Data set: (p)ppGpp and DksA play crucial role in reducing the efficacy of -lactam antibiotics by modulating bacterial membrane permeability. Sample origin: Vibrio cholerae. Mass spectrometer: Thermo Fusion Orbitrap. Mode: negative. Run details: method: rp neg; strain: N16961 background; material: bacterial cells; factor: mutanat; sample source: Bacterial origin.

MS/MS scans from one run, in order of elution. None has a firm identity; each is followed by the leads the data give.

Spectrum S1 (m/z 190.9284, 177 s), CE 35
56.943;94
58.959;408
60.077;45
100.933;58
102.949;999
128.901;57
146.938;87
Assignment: Reads as inorganic or metal-containing ion.

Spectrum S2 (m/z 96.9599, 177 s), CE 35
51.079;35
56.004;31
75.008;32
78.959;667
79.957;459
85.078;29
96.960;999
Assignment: Reads as inorganic or metal-containing ion. This scan alone may not settle the call.

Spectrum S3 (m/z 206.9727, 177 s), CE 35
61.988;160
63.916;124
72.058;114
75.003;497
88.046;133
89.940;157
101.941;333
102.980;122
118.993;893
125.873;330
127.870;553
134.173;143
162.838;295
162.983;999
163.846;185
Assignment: Reads as inorganic or metal-containing ion.

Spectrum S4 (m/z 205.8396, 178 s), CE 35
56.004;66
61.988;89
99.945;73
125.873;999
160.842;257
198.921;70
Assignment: Reads as inorganic or metal-containing ion. This scan alone may not settle the call.

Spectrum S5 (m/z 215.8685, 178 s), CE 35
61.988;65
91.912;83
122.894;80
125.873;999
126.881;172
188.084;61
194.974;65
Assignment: Reads as inorganic or metal-containing ion.

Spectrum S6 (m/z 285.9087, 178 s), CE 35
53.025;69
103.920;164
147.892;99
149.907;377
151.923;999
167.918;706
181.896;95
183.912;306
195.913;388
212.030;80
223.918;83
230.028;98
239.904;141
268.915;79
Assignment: Reads as inorganic or metal-containing ion.

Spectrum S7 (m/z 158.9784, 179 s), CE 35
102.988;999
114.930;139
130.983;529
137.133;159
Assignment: Likely magnesium adduct ion: MgC3H3O6-. This scan alone may not settle the call.

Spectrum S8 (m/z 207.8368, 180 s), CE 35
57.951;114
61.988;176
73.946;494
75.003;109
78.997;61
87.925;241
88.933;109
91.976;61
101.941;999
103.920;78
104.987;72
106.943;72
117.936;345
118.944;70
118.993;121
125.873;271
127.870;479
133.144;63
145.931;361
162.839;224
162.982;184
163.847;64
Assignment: Reads as inorganic or metal-containing ion. The spectrum may be mixed.

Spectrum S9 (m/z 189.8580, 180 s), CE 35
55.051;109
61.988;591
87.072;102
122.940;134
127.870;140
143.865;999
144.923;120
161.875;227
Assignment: Reads as inorganic or metal-containing ion. This scan alone may not settle the call.

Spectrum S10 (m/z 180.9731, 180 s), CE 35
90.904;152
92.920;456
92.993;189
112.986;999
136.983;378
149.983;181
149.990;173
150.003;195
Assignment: Reads as inorganic or metal-containing ion.

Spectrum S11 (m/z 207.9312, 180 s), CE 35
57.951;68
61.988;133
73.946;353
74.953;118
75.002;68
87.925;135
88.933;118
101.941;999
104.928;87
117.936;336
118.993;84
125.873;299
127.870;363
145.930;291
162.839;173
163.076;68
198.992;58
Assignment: Reads as inorganic or metal-containing ion.

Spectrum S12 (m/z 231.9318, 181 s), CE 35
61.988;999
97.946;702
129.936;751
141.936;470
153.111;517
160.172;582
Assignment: Reads as inorganic or metal-containing ion. This scan alone may not settle the call.

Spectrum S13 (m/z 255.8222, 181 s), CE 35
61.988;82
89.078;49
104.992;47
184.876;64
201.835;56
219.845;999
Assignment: Reads as inorganic or metal-containing ion.

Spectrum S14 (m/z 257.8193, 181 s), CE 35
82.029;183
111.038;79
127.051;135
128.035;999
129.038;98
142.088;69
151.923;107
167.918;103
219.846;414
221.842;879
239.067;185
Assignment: Reads as inorganic or metal-containing ion. This scan alone may not settle the call. The spectrum may be mixed.

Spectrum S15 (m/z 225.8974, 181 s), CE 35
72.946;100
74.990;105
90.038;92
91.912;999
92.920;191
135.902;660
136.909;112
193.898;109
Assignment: Reads as inorganic or metal-containing ion.

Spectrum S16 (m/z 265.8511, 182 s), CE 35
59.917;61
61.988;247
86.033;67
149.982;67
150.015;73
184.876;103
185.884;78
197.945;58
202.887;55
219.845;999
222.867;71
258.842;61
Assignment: Reads as inorganic or metal-containing ion.

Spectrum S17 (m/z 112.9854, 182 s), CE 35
50.076;21
68.995;999 = CF3- loss of CO2
78.988;23
80.096;24
84.990;51 = CF3O- loss of CO
108.976;24
109.138;23
Assignment: Likely Trifluoroacetic acid, O=C(O)C(F)(F)F (C2HF3O2, [M-H]-). This scan alone may not settle the call.
Candidates for C2HF3O2 [M-H]-, with the chance of each: Trifluoroacetic acid, O=C(O)C(F)(F)F: 0.76; none of these: 0.24

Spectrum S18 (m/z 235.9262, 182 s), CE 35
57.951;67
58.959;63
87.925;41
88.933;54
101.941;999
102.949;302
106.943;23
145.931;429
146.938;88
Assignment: Reads as inorganic or metal-containing ion.

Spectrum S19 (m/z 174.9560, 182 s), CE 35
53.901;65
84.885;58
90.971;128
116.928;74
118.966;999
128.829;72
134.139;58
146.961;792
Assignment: Likely calcium adduct ion: CaC3H3O6-.

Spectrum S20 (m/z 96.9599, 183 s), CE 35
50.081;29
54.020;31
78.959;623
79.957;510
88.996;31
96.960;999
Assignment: Reads as inorganic or metal-containing ion.

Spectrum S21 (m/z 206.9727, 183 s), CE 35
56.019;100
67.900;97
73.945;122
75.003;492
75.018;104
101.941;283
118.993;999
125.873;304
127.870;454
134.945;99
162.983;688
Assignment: Reads as inorganic or metal-containing ion.

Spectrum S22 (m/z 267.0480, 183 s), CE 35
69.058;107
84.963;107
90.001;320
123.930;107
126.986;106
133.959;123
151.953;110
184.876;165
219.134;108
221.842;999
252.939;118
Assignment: Reads as inorganic or metal-containing ion.
